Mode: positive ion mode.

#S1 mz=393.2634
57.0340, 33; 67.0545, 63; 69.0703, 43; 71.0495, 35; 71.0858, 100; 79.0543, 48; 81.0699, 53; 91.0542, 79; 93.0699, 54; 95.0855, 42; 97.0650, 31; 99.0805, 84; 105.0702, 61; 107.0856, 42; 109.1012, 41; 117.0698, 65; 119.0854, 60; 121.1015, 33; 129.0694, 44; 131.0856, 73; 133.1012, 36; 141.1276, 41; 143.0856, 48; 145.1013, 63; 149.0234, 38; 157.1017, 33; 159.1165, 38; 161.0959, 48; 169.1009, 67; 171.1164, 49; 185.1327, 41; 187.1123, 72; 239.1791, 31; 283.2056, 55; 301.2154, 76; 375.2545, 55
Tentatively the lipid MG 20:5;O (C23H36O5, [M+H]+). Retention time: 186 s.
Peaks: 57.0340: C3H5O+; 67.0545: C5H7+; 69.0703: C5H9+; 71.0495: C4H7O+; 71.0858: C5H11+; 79.0543: C6H7+; 81.0699: C6H9+; 91.0542: C7H7+; 93.0699: C7H9+; 95.0855: C7H11+; 97.0650: C6H9O+; 99.0805: C6H11O+; 105.0702: C8H9+; 107.0856: C8H11+; 109.1012: C8H13+; 117.0698: C9H9+; 119.0854: C9H11+; 121.1015: C9H13+; 129.0694: C10H9+; 131.0856: C10H11+; 133.1012: C10H13+; 141.1276: C9H17O+; 143.0856: C11H11+; 145.1013: C11H13+; 149.0234: C8H5O3+; 157.1017: C12H13+; 159.1165: C12H15+; 161.0959: C11H13O+; 169.1009: C13H13+; 171.1164: C13H15+; 185.1327: C14H17+; 187.1123: C13H15O+; 283.2056: C20H27O+; 301.2154: C20H29O2+ (loss of C3H8O3); 375.2545: C23H35O4+ (loss of H2O)

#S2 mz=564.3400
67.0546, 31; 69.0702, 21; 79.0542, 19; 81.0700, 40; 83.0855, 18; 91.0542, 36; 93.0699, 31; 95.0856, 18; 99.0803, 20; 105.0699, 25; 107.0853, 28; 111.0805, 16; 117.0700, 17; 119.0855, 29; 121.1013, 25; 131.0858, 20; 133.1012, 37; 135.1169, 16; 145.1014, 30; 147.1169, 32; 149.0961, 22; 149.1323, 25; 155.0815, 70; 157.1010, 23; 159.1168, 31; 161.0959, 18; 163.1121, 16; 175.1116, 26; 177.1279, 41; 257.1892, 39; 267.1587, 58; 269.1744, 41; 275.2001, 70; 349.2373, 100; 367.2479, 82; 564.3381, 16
Ion C27H50NO11+, likely [M+NH4]+ of C27H46O11; structure open. Retention time: 192 s.
Peaks: 67.0546: C5H7+; 69.0702: C5H9+; 79.0542: C6H7+; 81.0700: C6H9+; 83.0855: C6H11+; 91.0542: C7H7+; 93.0699: C7H9+; 95.0856: C7H11+; 99.0803: C6H11O+; 105.0699: C8H9+; 107.0853: C8H11+; 111.0805: C7H11O+; 117.0700: C9H9+; 119.0855: C9H11+; 121.1013: C9H13+; 131.0858: C10H11+; 133.1012: C10H13+; 135.1169: C10H15+; 145.1014: C11H13+; 147.1169: C11H15+; 149.0961: C10H13O+; 149.1323: C11H17+; 157.1010: C12H13+; 159.1168: C12H15+; 161.0959: C11H13O+; 163.1121: C11H15O+; 175.1116: C12H15O+; 177.1279: C12H17O+; 257.1892: C18H25O+; 267.1587: C15H23O4+; 269.1744: C15H25O4+; 275.2001: C18H27O2+; 367.2479: C21H35O5+; 564.3381: C27H50NO11+ (precursor)

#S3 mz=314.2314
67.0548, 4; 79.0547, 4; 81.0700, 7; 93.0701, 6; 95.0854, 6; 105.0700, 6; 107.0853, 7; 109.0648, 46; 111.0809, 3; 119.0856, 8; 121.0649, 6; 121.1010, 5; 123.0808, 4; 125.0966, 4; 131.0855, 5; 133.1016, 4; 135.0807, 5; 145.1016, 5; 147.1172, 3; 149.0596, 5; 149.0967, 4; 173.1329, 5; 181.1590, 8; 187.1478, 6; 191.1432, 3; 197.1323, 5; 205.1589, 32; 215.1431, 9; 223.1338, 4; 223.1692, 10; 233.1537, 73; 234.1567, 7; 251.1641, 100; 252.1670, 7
Ion C17H32NO4+, likely [M+NH4]+ of C17H28O4; structure open. Retention time: 193 s.
Peaks: 67.0548: C5H7+; 81.0700: C6H9+; 93.0701: C7H9+; 95.0854: C7H11+; 105.0700: C8H9+; 107.0853: C8H11+; 109.0648: C7H9O+; 119.0856: C9H11+; 121.0649: C8H9O+; 121.1010: C9H13+; 123.0808: C8H11O+; 131.0855: C10H11+; 135.0807: C9H11O+; 145.1016: C11H13+; 149.0596: C9H9O2+; 181.1590: C12H21O+; 187.1478: C14H19+; 197.1323: C15H17+; 205.1589: C14H21O+; 215.1431: C15H19O+ (loss of C2H13NO3); 223.1692: C14H23O2+ (loss of C3H9NO2); 233.1537: C15H21O2+ (loss of C2H11NO2); 251.1641: C15H23O3+ (loss of C2H9NO)

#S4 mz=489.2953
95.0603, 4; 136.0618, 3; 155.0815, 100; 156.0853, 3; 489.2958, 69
Ranked ion formulas (unconfirmed): C27H41N2O6+ (score 0.46, explains 87%). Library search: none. Retention time: 191 s.

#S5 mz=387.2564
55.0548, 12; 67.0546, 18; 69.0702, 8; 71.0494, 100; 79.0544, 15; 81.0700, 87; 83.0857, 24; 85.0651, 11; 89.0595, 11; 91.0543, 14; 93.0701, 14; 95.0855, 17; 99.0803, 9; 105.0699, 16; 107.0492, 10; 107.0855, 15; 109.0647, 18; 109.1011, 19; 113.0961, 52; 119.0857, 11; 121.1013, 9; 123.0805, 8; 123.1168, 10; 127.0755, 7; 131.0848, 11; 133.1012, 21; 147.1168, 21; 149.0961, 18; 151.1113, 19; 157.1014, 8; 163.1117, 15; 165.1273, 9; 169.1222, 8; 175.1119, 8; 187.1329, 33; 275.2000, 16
By mass alone: 157.1014 C12H13+, 147.1168 C11H15+, 133.1012 C10H13+, 131.0848 C10H11+, 123.1168 C9H15+, 121.1013 C9H13+, 119.0857 C9H11+, 109.1011 C8H13+, 107.0855 C8H11+, 105.0699 C8H9+, 95.0855 C7H11+, 93.0701 C7H9+, 91.0543 C7H7+, 89.0595 C4H9O2+, 85.0651 C5H9O+, 83.0857 C6H11+, 81.0700 C6H9+, 79.0544 C6H7+, 71.0494 C4H7O+, 69.0702 C5H9+, 67.0546 C5H7+, 55.0548 C4H7+. Ranked ion formulas (unconfirmed): C21H39O4S+ (score 0.42, explains 100%). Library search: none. Retention time: 189 s.

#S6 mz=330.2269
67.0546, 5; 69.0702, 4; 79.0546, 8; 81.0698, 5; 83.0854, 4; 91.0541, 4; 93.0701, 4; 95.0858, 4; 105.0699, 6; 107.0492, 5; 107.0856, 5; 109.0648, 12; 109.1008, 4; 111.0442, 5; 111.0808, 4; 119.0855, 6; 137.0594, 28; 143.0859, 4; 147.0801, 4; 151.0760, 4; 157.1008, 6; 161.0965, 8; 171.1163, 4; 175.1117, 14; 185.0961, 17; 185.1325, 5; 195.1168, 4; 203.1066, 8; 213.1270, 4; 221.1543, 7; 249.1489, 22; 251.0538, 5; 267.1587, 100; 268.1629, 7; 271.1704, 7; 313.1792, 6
Ion C17H32NO5+, likely [M+NH4]+ of C17H28O5; structure open. Retention time: 181 s.
Peaks: 67.0546: C5H7+; 79.0546: C6H7+; 81.0698: C6H9+; 95.0858: C7H11+; 105.0699: C8H9+; 107.0492: C7H7O+; 107.0856: C8H11+; 109.0648: C7H9O+; 109.1008: C8H13+; 111.0442: C6H7O2+; 119.0855: C9H11+; 137.0594: C8H9O2+; 143.0859: C11H11+; 147.0801: C10H11O+; 157.1008: C12H13+; 161.0965: C11H13O+; 171.1163: C13H15+; 175.1117: C12H15O+; 185.1325: C14H17+; 221.1543: C14H21O2+; 249.1489: C15H21O3+ (loss of C2H11NO2); 267.1587: C15H23O4+ (loss of C2H9NO)

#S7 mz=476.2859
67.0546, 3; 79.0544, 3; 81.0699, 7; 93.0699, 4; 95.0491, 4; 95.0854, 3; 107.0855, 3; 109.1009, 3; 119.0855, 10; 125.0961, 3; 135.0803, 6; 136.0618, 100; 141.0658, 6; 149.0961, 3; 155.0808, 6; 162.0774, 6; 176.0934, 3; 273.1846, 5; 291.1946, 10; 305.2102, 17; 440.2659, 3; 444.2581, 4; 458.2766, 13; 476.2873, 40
Tentative composition C23H42NO9+. This scan alone may not settle the call. Retention time: 186 s.

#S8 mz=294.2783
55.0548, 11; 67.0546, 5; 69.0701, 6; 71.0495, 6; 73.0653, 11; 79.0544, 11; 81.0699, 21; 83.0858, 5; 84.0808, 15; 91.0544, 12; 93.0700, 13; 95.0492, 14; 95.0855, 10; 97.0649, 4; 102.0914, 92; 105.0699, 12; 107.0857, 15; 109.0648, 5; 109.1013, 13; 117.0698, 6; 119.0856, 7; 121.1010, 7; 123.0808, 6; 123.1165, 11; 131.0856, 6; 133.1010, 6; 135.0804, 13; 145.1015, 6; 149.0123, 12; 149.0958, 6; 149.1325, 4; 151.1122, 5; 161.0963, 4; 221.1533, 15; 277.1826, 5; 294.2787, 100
Tentative composition C19H36NO+. Retention time: 192 s.
Peaks: 55.0548: C4H7+; 67.0546: C5H7+; 69.0701: C5H9+; 71.0495: C4H7O+; 73.0653: C4H9O+; 79.0544: C6H7+; 81.0699: C6H9+; 83.0858: C6H11+; 91.0544: C7H7+; 93.0700: C7H9+; 95.0492: C6H7O+; 95.0855: C7H11+; 97.0649: C6H9O+; 105.0699: C8H9+; 107.0857: C8H11+; 109.0648: C7H9O+; 109.1013: C8H13+; 117.0698: C9H9+; 119.0856: C9H11+; 121.1010: C9H13+; 123.0808: C8H11O+; 123.1165: C9H15+; 131.0856: C10H11+; 133.1010: C10H13+; 135.0804: C9H11O+; 145.1015: C11H13+; 149.0958: C10H13O+; 149.1325: C11H17+; 151.1122: C10H15O+; 294.2787: C19H36NO+ (precursor)

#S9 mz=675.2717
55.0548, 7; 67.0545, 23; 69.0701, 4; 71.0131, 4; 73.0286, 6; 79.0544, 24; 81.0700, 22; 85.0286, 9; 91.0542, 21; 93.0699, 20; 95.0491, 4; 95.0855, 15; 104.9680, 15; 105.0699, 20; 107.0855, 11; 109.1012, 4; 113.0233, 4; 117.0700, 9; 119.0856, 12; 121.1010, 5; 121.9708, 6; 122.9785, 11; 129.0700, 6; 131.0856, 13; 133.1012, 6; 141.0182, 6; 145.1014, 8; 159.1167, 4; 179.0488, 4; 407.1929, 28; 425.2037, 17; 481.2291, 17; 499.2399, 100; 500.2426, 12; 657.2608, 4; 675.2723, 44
Neutral losses: C6H8O6 to 499.2399. By mass alone: 145.1014 C11H13+, 133.1012 C10H13+, 131.0856 C10H11+, 129.0700 C10H9+, 121.1010 C9H13+, 119.0856 C9H11+, 117.0700 C9H9+, 107.0855 C8H11+, 105.0699 C8H9+, 95.0855 C7H11+, 93.0699 C7H9+, 91.0542 C7H7+, 85.0286 C4H5O2+, 81.0700 C6H9+, 79.0544 C6H7+, 73.0286 C3H5O2+, 67.0545 C5H7+, 55.0548 C4H7+. Often a marker: 91.0542 (benzyl or tropylium); isomers are possible. Ranked ion formulas (unconfirmed): C40H39N2O8+ (score 0.32, explains 92%); C33H43N2O13+ (score 0.18, explains 92%). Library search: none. Retention time: 187 s.

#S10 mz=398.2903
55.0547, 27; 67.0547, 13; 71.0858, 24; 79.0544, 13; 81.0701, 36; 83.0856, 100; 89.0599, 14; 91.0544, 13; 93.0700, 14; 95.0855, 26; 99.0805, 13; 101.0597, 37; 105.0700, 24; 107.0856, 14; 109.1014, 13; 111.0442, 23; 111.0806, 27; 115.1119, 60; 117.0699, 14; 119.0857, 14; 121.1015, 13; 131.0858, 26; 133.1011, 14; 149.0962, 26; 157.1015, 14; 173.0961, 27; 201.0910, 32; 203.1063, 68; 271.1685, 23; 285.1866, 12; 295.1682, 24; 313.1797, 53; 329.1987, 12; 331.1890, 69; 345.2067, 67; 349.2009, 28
Tentative composition C22H40NO5+. Retention time: 188 s.
Peaks: 55.0547: C4H7+; 67.0547: C5H7+; 71.0858: C5H11+; 79.0544: C6H7+; 81.0701: C6H9+; 83.0856: C6H11+; 91.0544: C7H7+; 93.0700: C7H9+; 95.0855: C7H11+; 99.0805: C6H11O+; 101.0597: C5H9O2+; 105.0700: C8H9+; 107.0856: C8H11+; 109.1014: C8H13+; 111.0442: C6H7O2+; 111.0806: C7H11O+; 115.1119: C7H15O+; 117.0699: C9H9+; 119.0857: C9H11+; 121.1015: C9H13+; 131.0858: C10H11+; 133.1011: C10H13+; 149.0962: C10H13O+; 157.1015: C12H13+; 173.0961: C12H13O+; 201.0910: C13H13O2+; 203.1063: C13H15O2+; 285.1866: C19H25O2+
Ranked candidates for C22H36O5 [M+NH4]+: Limaprost, CCCCC(C)CC(O)C=CC1C(O)CC(=O)C1CCCCC=CC(=O)O 0.10; Prostalene, CCCCCC(C)(O)C=CC1C(O)CC(O)C1CC=C=CCCC(=O)OC 0.04; not listed 0.86

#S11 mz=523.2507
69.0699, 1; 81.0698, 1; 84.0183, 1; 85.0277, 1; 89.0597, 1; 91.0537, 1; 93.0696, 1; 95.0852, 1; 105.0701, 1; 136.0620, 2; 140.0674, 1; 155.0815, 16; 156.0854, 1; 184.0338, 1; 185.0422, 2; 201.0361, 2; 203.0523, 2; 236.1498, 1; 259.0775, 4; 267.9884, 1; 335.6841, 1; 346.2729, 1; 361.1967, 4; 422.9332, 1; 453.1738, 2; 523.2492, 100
Neutral losses: C6H10O5 to 361.1967. By mass alone: 105.0701 C8H9+, 95.0852 C7H11+, 93.0696 C7H9+, 91.0537 C7H7+, 89.0597 C4H9O2+, 85.0277 C4H5O2+, 81.0698 C6H9+. Formula: undetermined. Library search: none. Retention time: 181 s.

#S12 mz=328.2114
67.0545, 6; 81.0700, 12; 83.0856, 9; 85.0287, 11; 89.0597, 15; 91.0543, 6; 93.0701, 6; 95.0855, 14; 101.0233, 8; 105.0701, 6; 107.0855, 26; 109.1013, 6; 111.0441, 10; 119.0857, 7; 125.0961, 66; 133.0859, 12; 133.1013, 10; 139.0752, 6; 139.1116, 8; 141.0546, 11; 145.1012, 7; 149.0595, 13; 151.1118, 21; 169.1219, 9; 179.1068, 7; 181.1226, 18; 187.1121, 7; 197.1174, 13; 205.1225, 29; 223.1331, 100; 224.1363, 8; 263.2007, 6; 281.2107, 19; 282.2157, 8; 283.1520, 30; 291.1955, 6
Ion C17H30NO5+, likely [M+NH4]+ of C17H26O5; structure open. Retention time: 194 s.
Peaks: 67.0545: C5H7+; 81.0700: C6H9+; 83.0856: C6H11+; 85.0287: C4H5O2+; 91.0543: C7H7+; 93.0701: C7H9+; 95.0855: C7H11+; 101.0233: C4H5O3+; 105.0701: C8H9+; 107.0855: C8H11+; 109.1013: C8H13+; 111.0441: C6H7O2+; 119.0857: C9H11+; 125.0961: C8H13O+; 133.1013: C10H13+; 139.0752: C8H11O2+; 139.1116: C9H15O+; 141.0546: C7H9O3+; 145.1012: C11H13+; 149.0595: C9H9O2+; 151.1118: C10H15O+; 169.1219: C10H17O2+; 179.1068: C11H15O2+; 181.1226: C11H17O2+; 197.1174: C11H17O3+; 223.1331: C13H19O3+

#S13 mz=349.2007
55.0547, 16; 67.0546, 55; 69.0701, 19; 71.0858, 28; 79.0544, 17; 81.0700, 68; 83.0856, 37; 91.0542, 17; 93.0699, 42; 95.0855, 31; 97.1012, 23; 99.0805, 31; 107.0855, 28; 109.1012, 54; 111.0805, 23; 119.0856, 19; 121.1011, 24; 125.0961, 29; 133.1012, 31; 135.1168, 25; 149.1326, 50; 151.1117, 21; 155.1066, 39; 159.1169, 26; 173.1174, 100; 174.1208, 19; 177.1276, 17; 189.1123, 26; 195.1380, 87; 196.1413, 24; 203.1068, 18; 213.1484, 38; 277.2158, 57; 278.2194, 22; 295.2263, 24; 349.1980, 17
Ion C20H29O5+, likely [M+H]+ of C20H28O5; structure open. This scan alone may not settle the call. Retention time: 183 s.
Peaks: 55.0547: C4H7+; 67.0546: C5H7+; 69.0701: C5H9+; 71.0858: C5H11+; 79.0544: C6H7+; 81.0700: C6H9+; 83.0856: C6H11+; 91.0542: C7H7+; 93.0699: C7H9+; 95.0855: C7H11+; 97.1012: C7H13+; 99.0805: C6H11O+; 107.0855: C8H11+; 109.1012: C8H13+; 111.0805: C7H11O+; 119.0856: C9H11+; 121.1011: C9H13+; 125.0961: C8H13O+; 133.1012: C10H13+; 135.1168: C10H15+; 149.1326: C11H17+; 151.1117: C10H15O+; 155.1066: C9H15O2+; 159.1169: C12H15+; 173.1174: C9H17O3+; 177.1276: C12H17O+; 189.1123: C9H17O4+; 195.1380: C12H19O2+; 203.1068: C13H15O2+; 213.1484: C12H21O3+; 277.2158: C18H29O2+ (loss of C2O3); 349.1980: C20H29O5+ (precursor)

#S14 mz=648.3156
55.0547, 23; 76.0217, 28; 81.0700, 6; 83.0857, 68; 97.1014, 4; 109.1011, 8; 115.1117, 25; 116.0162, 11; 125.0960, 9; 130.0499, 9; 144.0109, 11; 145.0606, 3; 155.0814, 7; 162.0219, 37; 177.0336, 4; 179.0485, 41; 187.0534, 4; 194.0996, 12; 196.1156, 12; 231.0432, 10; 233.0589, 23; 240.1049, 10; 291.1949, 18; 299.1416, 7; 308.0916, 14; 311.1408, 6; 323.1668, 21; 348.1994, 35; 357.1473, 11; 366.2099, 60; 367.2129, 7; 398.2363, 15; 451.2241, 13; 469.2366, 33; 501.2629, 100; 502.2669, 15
Tentative composition C29H50N3O11S+. Retention time: 182 s.
Peaks: 55.0547: C4H7+; 76.0217: C2H6NS+; 81.0700: C6H9+; 83.0857: C6H11+; 109.1011: C8H13+; 115.1117: C7H15O+; 116.0162: C4H6NOS+; 125.0960: C8H13O+; 130.0499: C5H8NO3+; 144.0109: C5H6NO2S+; 155.0814: C7H11N2O2+; 162.0219: C5H8NO3S+; 194.0996: C11H16NS+; 196.1156: C11H18NS+; 240.1049: C12H18NO2S+; 291.1949: C18H27O3+; 323.1668: C18H27O3S+; 348.1994: C20H30NO2S+; 357.1473: C16H25N2O5S+; 366.2099: C20H32NO3S+; 469.2366: C23H37N2O6S+; 501.2629: C24H41N2O7S+

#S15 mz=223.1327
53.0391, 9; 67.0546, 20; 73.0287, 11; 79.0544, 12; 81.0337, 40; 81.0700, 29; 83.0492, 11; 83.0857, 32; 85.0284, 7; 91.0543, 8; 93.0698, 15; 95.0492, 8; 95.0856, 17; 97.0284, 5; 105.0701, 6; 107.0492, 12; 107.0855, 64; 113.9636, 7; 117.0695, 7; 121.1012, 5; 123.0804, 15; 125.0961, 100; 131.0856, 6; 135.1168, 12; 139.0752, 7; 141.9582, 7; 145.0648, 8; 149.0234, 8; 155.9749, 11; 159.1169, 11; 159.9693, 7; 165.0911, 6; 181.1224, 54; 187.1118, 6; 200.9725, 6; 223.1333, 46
Ion C13H19O3+, likely [M+H]+ of C13H18O3; structure open. Retention time: 193 s.
Peaks: 53.0391: C4H5+; 67.0546: C5H7+; 73.0287: C3H5O2+; 79.0544: C6H7+; 81.0337: C5H5O+; 81.0700: C6H9+; 83.0492: C5H7O+; 83.0857: C6H11+; 85.0284: C4H5O2+; 91.0543: C7H7+; 93.0698: C7H9+; 95.0492: C6H7O+; 95.0856: C7H11+; 97.0284: C5H5O2+; 105.0701: C8H9+; 107.0492: C7H7O+; 107.0855: C8H11+; 117.0695: C9H9+; 121.1012: C9H13+; 123.0804: C8H11O+; 125.0961: C8H13O+ (loss of C5H6O2); 131.0856: C10H11+ (loss of C3H8O3); 135.1168: C10H15+ (loss of C3H4O3); 139.0752: C8H11O2+ (loss of C5H8O); 145.0648: C10H9O+ (loss of C3H10O2); 159.1169: C12H15+ (loss of CH2O2 + H2O); 165.0911: C10H13O2+ (loss of C3H6O); 181.1224: C11H17O2+ (loss of C2H2O); 187.1118: C13H15O+ (loss of 2 H2O); 223.1333: C13H19O3+ (precursor)

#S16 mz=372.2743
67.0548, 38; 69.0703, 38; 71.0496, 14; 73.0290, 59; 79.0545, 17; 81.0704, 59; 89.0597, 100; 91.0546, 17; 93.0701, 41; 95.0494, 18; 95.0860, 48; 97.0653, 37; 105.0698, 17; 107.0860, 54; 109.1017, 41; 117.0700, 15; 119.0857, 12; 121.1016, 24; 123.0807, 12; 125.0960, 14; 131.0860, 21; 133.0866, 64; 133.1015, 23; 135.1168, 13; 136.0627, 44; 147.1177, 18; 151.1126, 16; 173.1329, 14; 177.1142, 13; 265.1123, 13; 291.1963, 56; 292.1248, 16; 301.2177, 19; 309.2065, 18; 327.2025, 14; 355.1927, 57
Ion C20H38NO5+, likely [M+NH4]+ of C20H34O5; structure open. Retention time: 190 s.
Peaks: 67.0548: C5H7+; 69.0703: C5H9+; 71.0496: C4H7O+; 73.0290: C3H5O2+; 79.0545: C6H7+; 81.0704: C6H9+; 91.0546: C7H7+; 93.0701: C7H9+; 95.0494: C6H7O+; 95.0860: C7H11+; 97.0653: C6H9O+; 105.0698: C8H9+; 107.0860: C8H11+; 109.1017: C8H13+; 117.0700: C9H9+; 119.0857: C9H11+; 121.1016: C9H13+; 123.0807: C8H11O+; 125.0960: C8H13O+; 131.0860: C10H11+; 133.1015: C10H13+; 135.1168: C10H15+; 147.1177: C11H15+; 151.1126: C10H15O+; 173.1329: C13H17+; 291.1963: C18H27O3+ (loss of C2H11NO2); 301.2177: C20H29O2+ (loss of H9NO3); 309.2065: C18H29O4+ (loss of C2H9NO)

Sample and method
Source given for the study: environmental samples
Mass spectrometer: Q Exactive
Preparation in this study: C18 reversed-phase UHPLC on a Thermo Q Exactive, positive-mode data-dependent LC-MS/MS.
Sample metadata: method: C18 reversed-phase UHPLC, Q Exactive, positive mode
Study: EMP 500 Metabolomics
